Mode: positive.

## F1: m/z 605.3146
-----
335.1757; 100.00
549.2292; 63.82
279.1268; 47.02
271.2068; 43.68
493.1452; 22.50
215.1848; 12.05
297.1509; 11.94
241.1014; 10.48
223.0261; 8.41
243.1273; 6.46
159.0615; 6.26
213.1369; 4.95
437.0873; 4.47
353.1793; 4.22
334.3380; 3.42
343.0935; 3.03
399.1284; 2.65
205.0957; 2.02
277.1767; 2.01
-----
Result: [M+H]+ of C33H50O6P2, probably Bis (2,4-di-tert-butylphenyl) pentaerythritol diphosphite, CC(C)(C)c1ccc(OP2OCC3(CO2)COP(Oc2ccc(C(C)(C)C)cc2C(C)(C)C)OC3)c(C(C)(C)C)c1. Class: Benzene and substituted derivatives. This scan alone may not settle the call. Eluted at 1211 s.
Structure candidates for C33H50O6P2 [M+H]+, most likely first: 0.73 Bis (2,4-di-tert-butylphenyl) pentaerythritol diphosphite, CC(C)(C)c1ccc(OP2OCC3(CO2)COP(Oc2ccc(C(C)(C)C)cc2C(C)(C)C)OC3)c(C(C)(C)C)c1; 0.27 not listed

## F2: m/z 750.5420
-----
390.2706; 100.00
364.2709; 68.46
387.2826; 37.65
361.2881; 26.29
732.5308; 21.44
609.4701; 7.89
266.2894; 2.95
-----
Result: Ion formula C43H77NO7P+; adduct and structure open. Eluted at 1215 s.

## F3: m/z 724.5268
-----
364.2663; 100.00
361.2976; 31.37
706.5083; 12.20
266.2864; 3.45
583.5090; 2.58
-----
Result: Tentative composition C41H75NO7P+. This scan alone may not settle the call. Eluted at 1219 s.

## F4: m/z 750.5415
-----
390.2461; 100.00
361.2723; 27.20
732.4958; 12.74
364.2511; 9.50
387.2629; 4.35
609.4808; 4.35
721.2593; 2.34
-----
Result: Tentative composition C43H77NO7P+. Class: Glycerophospholipids. Eluted at 1224 s.

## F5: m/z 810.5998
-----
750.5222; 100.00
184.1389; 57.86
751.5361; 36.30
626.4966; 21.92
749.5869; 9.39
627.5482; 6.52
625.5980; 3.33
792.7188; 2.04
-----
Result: Tentative composition C46H85NO8P+. Eluted at 1256 s.

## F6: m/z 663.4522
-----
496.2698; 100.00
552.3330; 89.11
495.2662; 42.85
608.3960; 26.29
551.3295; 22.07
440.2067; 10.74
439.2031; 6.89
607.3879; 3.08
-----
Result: Assigned ions: 551.3295 C34H48O4P+, 495.2662 C30H40O4P+, 439.2031 C26H32O4P+. [M+H]+ of C42H63O4P, probably Tris(2,4-di-tert-butylphenyl)phosphate, CC(C)(C)c1ccc(OP(=O)(Oc2ccc(C(C)(C)C)cc2C(C)(C)C)Oc2ccc(C(C)(C)C)cc2C(C)(C)C)c(C(C)(C)C)c1. Eluted at 1269 s.

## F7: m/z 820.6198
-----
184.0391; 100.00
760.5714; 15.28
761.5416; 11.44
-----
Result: A weak lead: PC O-40:6, C48H87NO7P, [M]+. Eluted at 1279 s.

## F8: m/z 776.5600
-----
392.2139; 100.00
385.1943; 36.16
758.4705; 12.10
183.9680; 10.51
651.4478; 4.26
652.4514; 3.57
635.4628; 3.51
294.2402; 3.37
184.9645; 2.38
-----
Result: Ion formula C45H79NO7P+; adduct and structure open. Class: Glycerophospholipids. This scan alone may not settle the call. Eluted at 1287 s.

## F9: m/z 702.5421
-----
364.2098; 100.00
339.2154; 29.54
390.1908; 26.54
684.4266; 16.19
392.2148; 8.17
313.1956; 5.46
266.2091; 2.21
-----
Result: Tentative composition C39H77NO7P+. This scan alone may not settle the call. Eluted at 1306 s.

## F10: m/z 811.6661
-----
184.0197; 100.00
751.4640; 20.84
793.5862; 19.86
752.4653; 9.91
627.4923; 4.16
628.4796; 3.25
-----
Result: Ion formula C47H92N2O6P+; adduct and structure open. This scan alone may not settle the call. Eluted at 1331 s.

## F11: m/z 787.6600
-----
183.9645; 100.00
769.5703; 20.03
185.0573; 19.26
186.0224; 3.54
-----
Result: Tentative composition C45H90N2O6P+. The selected precursor is its M+2 isotope peak. Eluted at 1334 s.

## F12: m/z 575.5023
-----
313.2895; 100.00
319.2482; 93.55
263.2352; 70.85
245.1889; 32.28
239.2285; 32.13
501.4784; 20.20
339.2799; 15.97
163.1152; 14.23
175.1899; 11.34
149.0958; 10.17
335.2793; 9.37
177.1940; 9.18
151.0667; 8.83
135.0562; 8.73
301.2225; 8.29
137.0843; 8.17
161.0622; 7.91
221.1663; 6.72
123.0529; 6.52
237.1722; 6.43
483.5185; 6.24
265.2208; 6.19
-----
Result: Ion formula C37H67O4+; adduct and structure open. This scan alone may not settle the call. Eluted at 1342 s.

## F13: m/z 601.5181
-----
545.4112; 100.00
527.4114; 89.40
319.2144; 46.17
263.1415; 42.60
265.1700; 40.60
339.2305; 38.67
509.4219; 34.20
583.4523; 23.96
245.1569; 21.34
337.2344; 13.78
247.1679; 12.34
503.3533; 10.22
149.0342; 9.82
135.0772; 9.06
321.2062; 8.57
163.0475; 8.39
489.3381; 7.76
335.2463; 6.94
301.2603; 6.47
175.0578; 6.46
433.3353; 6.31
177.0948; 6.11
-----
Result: Tentative composition C39H69O4+. This scan alone may not settle the call. Some main peaks are unassigned, so the spectrum may be mixed. Eluted at 1345 s.

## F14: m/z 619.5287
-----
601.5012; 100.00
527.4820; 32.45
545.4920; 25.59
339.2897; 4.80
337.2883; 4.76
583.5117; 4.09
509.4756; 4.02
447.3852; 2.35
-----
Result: Ion formula C39H71O5+; adduct and structure open. This scan alone may not settle the call. Some main peaks are unassigned, so the spectrum may be mixed. Eluted at 1349 s.

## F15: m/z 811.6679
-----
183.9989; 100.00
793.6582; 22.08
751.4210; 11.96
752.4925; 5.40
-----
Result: Tentative composition C47H92N2O6P+. This scan alone may not settle the call. Eluted at 1350 s.

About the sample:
Acquired on: LTQ Velos ETD
Sample: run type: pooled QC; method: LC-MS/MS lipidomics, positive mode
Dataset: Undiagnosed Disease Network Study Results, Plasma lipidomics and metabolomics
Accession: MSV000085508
